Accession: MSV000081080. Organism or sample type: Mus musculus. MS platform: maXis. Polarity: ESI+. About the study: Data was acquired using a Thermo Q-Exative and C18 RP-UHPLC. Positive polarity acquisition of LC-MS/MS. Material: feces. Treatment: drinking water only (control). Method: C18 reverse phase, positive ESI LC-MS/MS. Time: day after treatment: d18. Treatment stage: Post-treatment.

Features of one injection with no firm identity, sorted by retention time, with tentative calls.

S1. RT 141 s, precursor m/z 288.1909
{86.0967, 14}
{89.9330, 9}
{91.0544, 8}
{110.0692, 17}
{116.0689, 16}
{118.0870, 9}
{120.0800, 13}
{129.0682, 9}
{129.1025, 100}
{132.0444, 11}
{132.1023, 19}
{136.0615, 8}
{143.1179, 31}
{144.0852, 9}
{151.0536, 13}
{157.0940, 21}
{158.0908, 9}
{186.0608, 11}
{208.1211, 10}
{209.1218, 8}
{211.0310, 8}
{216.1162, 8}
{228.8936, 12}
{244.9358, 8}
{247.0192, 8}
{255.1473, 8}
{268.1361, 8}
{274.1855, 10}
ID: Likely formula C13H25N3O4 ([M+H]+, ion C13H26N3O4+). This scan alone may not settle the call. Estimated probability 0.92.
Peak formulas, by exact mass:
- 86.0967 C5H12N+
- 91.0544 C7H7+
- 118.0870 C5H12NO2+
- 120.0800 C8H10N+
- 129.1025 C6H13N2O+
- 132.0444 C8H6NO+
- 132.1023 C6H14NO2+
- 143.1179 C7H15N2O+
- 151.0536 C12H7+
Candidates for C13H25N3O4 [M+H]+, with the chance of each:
- Gly-Val-Leu, CC(C)CC(NC(=O)C(NC(=O)CN)C(C)C)C(=O)O (0.07)
- Gly-Val-Ile, CCC(C)C(NC(=O)C(NC(=O)CN)C(C)C)C(=O)O (0.07)
- Gly-Ile-Val, CCC(C)C(NC(=O)CN)C(=O)NC(C(=O)O)C(C)C (0.03)
- other (0.83)

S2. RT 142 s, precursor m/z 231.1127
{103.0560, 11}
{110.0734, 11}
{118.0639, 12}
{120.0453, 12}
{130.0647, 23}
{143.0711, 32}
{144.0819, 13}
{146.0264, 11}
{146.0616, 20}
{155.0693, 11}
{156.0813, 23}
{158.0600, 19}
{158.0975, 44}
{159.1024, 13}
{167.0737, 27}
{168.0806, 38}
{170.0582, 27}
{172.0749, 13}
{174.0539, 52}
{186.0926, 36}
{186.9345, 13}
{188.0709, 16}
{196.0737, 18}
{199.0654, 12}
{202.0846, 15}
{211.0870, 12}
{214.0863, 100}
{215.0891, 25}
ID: Likely formula C13H14N2O2 ([M+H]+, ion C13H15N2O2+). Estimated probability 0.82.
Peak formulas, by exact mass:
- 118.0639 C8H8N+
- 120.0453 C7H6NO+
- 130.0647 C9H8N+
- 156.0813 C11H10N+ loss of C2H5NO2
- 158.0600 C10H8NO+ loss of C3H7NO
- 167.0737 C12H9N+•
- 168.0806 C12H10N+ loss of CH5NO2
- 172.0749 C11H10NO+ loss of C2H5NO
- 174.0539 C10H8NO2+ loss of C3H7N
- 188.0709 C11H10NO2+ loss of C2H5N
- 202.0846 C12H12NO2+ loss of CH3N
- 214.0863 C13H12NO2+ loss of NH3
Candidates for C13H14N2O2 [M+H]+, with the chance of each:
- O=c1[nH]c2ccccc2c(O)c1C1CCCN1 (in silico) (0.07)
- 4-(4-aminobut-1-enyl)-5-methyl-1H-indole-2,3-dione, Cc1ccc2c(c1C=CCCN)C(=O)C(=O)N2 (0.04)
- other (0.89)

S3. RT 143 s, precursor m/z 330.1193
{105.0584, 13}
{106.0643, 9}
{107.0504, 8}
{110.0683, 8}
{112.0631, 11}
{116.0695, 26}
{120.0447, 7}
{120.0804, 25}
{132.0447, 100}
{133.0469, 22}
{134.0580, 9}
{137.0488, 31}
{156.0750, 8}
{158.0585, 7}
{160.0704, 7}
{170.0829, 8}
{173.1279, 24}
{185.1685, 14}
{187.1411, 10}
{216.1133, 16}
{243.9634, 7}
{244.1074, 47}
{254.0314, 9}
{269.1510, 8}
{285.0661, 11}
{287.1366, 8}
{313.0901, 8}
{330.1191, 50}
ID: Best ion formula, uncertain: C15H16N5O4+. This scan alone may not settle the call. Estimated probability 0.89.
Peak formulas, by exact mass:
- 106.0643 C7H8N+
- 116.0695 C5H10NO2+
- 120.0447 C7H6NO+
- 120.0804 C8H10N+
- 132.0447 C8H6NO+
- 160.0704 C5H10N3O3+
- 216.1133 C12H14N3O+
- 244.1074 C13H14N3O2+ loss of C2H2N2O2
- 330.1191 precursor

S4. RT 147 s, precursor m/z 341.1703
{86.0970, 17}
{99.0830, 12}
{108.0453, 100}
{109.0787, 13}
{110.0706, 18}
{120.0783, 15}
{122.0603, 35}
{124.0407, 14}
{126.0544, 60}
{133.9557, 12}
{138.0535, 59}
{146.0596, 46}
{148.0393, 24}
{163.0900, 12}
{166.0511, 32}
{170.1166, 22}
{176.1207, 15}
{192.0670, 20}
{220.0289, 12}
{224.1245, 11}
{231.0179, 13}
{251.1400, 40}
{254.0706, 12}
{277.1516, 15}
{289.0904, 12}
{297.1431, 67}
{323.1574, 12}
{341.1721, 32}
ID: Best ion formula, uncertain: C16H25N2O6+. Estimated probability 0.55.
Peak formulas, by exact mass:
- 86.0970 C5H12N+
- 108.0453 C6H6NO+
- 122.0603 C7H8NO+
- 126.0544 C6H8NO2+
- 138.0535 C7H8NO2+
- 146.0596 C9H8NO+
- 148.0393 C8H6NO2+
- 166.0511 C11H6N2+•
- 170.1166 C9H16NO2+
- 192.0670 C13H8N2+•
- 251.1400 C13H19N2O3+ loss of C3H6O3
- 297.1431 C14H21N2O5+ loss of C2H4O
- 323.1574 C16H23N2O5+ loss of H2O
- 341.1721 precursor
Candidates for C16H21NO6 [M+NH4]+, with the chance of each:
- COC1OC2COC(c3ccccc3)OC2C(O)C1NC(C)=O (0.15)
- other (0.85)

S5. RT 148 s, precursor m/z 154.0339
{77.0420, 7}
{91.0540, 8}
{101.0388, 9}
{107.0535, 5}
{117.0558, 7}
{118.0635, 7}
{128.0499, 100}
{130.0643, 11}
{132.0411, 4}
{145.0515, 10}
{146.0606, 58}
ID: Formula: undetermined. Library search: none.

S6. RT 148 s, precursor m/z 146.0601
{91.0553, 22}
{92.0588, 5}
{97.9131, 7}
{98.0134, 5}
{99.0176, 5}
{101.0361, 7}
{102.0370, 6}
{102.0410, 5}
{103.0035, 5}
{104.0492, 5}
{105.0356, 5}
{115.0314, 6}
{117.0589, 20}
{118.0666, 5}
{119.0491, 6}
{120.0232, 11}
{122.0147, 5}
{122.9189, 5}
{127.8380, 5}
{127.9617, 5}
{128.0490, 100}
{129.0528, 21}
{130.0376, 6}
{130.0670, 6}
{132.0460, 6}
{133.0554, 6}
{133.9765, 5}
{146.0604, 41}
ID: Ion formula C9H8NO+; adduct and structure open. This scan alone may not settle the call. Estimated probability 0.98.
Peak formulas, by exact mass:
- 104.0492 C7H6N+ loss of C2H2O
- 119.0491 C8H7O+ loss of HCN
- 128.0490 C9H6N+ loss of H2O
- 146.0604 precursor

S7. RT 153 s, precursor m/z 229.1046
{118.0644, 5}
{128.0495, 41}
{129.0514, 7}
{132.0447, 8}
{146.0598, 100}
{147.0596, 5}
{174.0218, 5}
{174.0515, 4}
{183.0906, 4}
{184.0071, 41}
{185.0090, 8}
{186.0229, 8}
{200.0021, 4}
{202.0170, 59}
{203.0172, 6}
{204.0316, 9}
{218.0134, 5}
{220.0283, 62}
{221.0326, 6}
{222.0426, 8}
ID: Likely calcium adduct ion: CaC9H21N2S+. Estimated probability 0.55.

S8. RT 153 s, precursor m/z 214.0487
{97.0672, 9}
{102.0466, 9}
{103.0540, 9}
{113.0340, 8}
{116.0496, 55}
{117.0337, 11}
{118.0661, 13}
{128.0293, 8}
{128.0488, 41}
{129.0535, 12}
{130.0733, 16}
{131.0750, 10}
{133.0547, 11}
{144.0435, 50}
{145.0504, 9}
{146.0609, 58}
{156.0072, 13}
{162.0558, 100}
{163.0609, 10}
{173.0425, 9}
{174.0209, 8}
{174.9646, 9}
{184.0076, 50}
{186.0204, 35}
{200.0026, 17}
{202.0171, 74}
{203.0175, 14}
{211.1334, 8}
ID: Precursor loses C3H2O3 to 128.0488. Small ions: 128.0488 C9H6N+, 116.0496 C8H6N+, 103.0540 C8H7+. Formula: undetermined. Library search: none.

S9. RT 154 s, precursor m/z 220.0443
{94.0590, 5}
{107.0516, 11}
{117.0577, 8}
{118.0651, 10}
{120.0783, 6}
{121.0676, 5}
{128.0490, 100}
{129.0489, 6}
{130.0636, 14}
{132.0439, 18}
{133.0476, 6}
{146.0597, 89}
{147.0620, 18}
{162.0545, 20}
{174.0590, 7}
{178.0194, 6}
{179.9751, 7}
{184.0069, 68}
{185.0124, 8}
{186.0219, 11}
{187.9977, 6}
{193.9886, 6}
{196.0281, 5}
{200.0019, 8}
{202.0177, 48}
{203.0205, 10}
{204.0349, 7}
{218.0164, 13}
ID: Best ion formula, uncertain: C11H10NO2S+. This scan alone may not settle the call. Estimated probability 0.70.
Peak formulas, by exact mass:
- 118.0651 C8H8N+
- 128.0490 C9H6N+ loss of C2H4O2S
- 132.0439 C8H6NO+ loss of C3H4OS
- 146.0597 C9H8NO+ loss of C2H2OS
- 162.0545 C9H8NO2+ loss of C2H2S

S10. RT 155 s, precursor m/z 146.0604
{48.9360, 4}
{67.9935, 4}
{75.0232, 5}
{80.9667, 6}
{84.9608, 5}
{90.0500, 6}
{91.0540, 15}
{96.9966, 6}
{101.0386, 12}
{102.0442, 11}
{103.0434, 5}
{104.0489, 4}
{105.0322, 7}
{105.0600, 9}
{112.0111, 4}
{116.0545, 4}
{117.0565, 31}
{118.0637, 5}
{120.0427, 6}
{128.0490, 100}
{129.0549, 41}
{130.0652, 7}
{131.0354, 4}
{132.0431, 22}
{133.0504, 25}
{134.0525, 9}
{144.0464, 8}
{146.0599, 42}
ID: Ion formula C9H8NO+; adduct and structure open. This scan alone may not settle the call. Estimated probability 0.98.
Peak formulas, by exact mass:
- 91.0540 C7H7+ loss of C2HNO
- 101.0386 C8H5+ loss of CH3NO
- 104.0489 C7H6N+ loss of C2H2O
- 105.0322 C7H5O+ loss of C2H3N
- 117.0565 C8H7N+•
- 118.0637 C8H8N+ loss of CO
- 128.0490 C9H6N+ loss of H2O
- 132.0431 C8H6NO+ loss of CH2
- 146.0599 precursor

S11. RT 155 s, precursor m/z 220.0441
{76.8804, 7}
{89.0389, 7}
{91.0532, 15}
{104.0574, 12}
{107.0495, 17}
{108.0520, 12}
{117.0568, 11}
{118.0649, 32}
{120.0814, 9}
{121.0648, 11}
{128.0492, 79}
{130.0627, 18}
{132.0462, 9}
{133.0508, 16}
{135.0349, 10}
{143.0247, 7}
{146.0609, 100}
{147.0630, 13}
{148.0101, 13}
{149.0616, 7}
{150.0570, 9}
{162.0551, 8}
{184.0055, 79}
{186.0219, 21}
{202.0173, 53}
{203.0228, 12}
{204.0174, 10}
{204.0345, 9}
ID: Best ion formula, uncertain: C11H10NO2S+. This scan alone may not settle the call. Estimated probability 0.73.
Peak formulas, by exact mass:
- 89.0389 C7H5+
- 91.0532 C7H7+
- 107.0495 C7H7O+
- 117.0568 C8H7N+•
- 118.0649 C8H8N+
- 120.0814 C8H10N+ loss of C3O2S
- 121.0648 C8H9O+ loss of C3HNOS
- 128.0492 C9H6N+ loss of C2H4O2S
- 133.0508 C8H7NO+•
- 146.0609 C9H8NO+ loss of C2H2OS
- 162.0551 C9H8NO2+ loss of C2H2S

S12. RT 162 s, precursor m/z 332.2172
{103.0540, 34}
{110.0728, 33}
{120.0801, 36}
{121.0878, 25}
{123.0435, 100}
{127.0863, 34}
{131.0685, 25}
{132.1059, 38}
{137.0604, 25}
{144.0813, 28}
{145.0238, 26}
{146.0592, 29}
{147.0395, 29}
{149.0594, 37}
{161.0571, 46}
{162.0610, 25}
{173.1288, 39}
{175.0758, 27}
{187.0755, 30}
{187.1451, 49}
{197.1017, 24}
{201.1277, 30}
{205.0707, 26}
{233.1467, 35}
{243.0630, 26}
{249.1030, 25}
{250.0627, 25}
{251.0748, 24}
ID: Small ions: 144.0813 C10H10N+, 120.0801 C8H10N+, 103.0540 C8H7+. Formula: undetermined. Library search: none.

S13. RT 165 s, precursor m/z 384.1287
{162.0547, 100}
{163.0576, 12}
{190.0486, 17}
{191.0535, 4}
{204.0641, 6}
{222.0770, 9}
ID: Likely formula C17H21NO9 ([M+H]+, ion C17H22NO9+). Estimated probability 0.70.
Peak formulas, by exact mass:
- 162.0547 C9H8NO2+
- 190.0486 C10H8NO3+
- 204.0641 C11H10NO3+
- 222.0770 C11H12NO4+

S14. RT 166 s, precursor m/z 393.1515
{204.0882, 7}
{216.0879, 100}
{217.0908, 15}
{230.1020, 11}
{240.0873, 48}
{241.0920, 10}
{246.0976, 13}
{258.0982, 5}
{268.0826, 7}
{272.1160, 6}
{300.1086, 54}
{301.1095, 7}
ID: Tentatively COC(=O)NC(C(=O)OC)C(O)Cc1c(C)nc2n(C)c3nc[nH]c3c(=O)n12 (C16H20N6O6, [M+H]+). Class: Carboxylic acids and derivatives. Estimated probability 0.65.
Peak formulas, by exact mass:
- 204.0882 C9H10N5O+
- 216.0879 C10H10N5O+
- 300.1086 C14H14N5O3+ loss of C2H7NO3
Candidates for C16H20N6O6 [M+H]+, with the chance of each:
- COC(=O)NC(C(=O)OC)C(O)Cc1c(C)nc2n(C)c3nc[nH]c3c(=O)n12 (0.65)
- COC(=O)NC(CC(O)c1c(C)nc2n(C)c3nc[nH]c3c(=O)n12)C(=O)OC (in silico) (0.03)
- other (0.32)

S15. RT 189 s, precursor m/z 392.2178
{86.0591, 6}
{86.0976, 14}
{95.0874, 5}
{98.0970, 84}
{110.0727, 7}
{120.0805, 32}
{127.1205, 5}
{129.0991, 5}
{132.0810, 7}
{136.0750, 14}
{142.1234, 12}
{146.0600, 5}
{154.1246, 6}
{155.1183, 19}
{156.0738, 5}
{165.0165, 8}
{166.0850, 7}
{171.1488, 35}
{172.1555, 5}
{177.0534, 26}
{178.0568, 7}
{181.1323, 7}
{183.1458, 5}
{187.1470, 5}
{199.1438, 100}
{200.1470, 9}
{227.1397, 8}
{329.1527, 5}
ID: Best ion formula, uncertain: C20H30N3O5+. Estimated probability 0.62.
Peak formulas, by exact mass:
- 86.0591 C4H8NO+
- 98.0970 C6H12N+
- 120.0805 C8H10N+
- 132.0810 C9H10N+
- 136.0750 C8H10NO+
- 142.1234 C8H16NO+
- 146.0600 C9H8NO+
- 155.1183 C8H15N2O+
- 166.0850 C9H12NO2+
- 171.1488 C9H19N2O+
- 177.0534 C10H9O3+
- 181.1323 C10H17N2O+
- 187.1470 C14H19+
- 199.1438 C10H19N2O2+
- 227.1397 C11H19N2O3+

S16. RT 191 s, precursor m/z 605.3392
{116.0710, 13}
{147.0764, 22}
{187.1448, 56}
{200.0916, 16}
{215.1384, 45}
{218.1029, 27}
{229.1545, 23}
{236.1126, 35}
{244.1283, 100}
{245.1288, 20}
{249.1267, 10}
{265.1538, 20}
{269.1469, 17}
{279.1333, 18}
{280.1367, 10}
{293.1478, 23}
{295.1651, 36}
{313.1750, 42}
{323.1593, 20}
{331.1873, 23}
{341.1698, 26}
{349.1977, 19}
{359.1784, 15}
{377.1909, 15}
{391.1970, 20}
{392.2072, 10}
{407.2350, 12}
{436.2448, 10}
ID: Best ion formula, uncertain: C27H49N4O11+. Estimated probability 0.65.
Peak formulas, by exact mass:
- 116.0710 C5H10NO2+
- 147.0764 C5H11N2O3+
- 187.1448 C9H19N2O2+
- 200.0916 C9H14NO4+
- 215.1384 C10H19N2O3+
- 218.1029 C9H16NO5+
- 229.1545 C11H21N2O3+
- 236.1126 C9H18NO6+
- 244.1283 C10H18N3O4+
- 249.1267 C18H17O+
- 265.1538 C14H21N2O3+
- 279.1333 C14H19N2O4+
- 293.1478 C15H21N2O4+
- 295.1651 C15H23N2O4+
- 313.1750 C15H25N2O5+
- 323.1593 C16H23N2O5+
- 341.1698 C16H25N2O6+
- 377.1909 C16H29N2O8+
- 391.1970 C18H31O9+
- 407.2350 C18H35N2O8+

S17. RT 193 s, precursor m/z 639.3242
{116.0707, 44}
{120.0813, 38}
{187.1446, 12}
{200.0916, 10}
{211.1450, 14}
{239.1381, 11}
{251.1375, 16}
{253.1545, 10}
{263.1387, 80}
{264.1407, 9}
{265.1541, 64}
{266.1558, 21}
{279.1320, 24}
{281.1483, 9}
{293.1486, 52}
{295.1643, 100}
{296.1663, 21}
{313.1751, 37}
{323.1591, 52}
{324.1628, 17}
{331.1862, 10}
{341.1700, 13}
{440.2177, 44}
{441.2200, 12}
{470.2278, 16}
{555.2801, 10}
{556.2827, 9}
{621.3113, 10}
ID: Likely formula C30H46N4O11 ([M+H]+, ion C30H47N4O11+). Estimated probability 0.71.
Peak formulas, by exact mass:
- 116.0707 C5H10NO2+
- 120.0813 C8H10N+
- 187.1446 C9H19N2O2+
- 200.0916 C9H14NO4+
- 211.1450 C11H19N2O2+
- 239.1381 C12H19N2O3+
- 251.1375 C13H19N2O3+
- 253.1545 C13H21N2O3+
- 263.1387 C14H19N2O3+
- 265.1541 C14H21N2O3+
- 279.1320 C14H19N2O4+
- 281.1483 C14H21N2O4+
- 293.1486 C15H21N2O4+
- 295.1643 C15H23N2O4+
- 313.1751 C15H25N2O5+
- 323.1591 C16H23N2O5+
- 331.1862 C15H27N2O6+
- 341.1700 C16H25N2O6+
- 440.2177 C26H32O6+•
- 556.2827 C26H42N3O10+ loss of C4H5NO
- 621.3113 C30H45N4O10+ loss of H2O
Candidates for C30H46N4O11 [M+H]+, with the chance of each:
- CC(C)CC(NC(=O)C(NCC(=O)C(O)C(O)C(O)CO)C(C)O)C(=O)NC(Cc1ccccc1)C(=O)N1CCCC1C(=O)O (in silico) (0.11)
- CCC(C)C(NC(=O)C(NCC(=O)C(O)C(O)C(O)CO)C(C)O)C(=O)NC(Cc1ccccc1)C(=O)N1CCCC1C(=O)O (in silico) (0.06)
- other (0.83)

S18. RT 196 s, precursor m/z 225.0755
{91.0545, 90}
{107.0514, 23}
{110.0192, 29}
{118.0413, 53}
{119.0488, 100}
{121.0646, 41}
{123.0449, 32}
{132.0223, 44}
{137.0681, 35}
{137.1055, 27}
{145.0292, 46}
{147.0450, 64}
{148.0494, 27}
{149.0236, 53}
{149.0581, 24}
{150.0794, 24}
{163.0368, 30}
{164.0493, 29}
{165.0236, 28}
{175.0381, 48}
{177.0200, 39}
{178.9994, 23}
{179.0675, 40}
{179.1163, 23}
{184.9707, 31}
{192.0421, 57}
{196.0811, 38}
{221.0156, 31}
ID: [M+H]+ of C11H12O5; a weak lead is Sinapic acid, COc1cc(C=CC(=O)O)cc(OC)c1O or something close to it. Much of the strong signal is not assigned to this ion.

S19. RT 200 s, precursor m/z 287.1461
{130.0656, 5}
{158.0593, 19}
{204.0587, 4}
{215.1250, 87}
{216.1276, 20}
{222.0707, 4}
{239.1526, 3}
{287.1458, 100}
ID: Likely formula C12H24O6 ([M+Na]+, ion C12H24NaO6+). Class: Carboxylic acids and derivatives. This scan alone may not settle the call. Estimated probability 0.91.
Peak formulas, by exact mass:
- 215.1250 C9H20NaO4+ loss of C3H4O2
- 287.1458 precursor
Candidates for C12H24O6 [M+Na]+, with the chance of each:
- 3-[2-[2-(2-propoxyethoxy)ethoxy]ethoxy]propanoic acid, CCCOCCOCCOCCOCCC(=O)O (0.25)
- CC(O)COC(C)COC(C)COC(C)C(=O)O (in silico) (0.04)
- CC(C)OCCOCCOCCOCCC(=O)O (0.03)
- other (0.68)
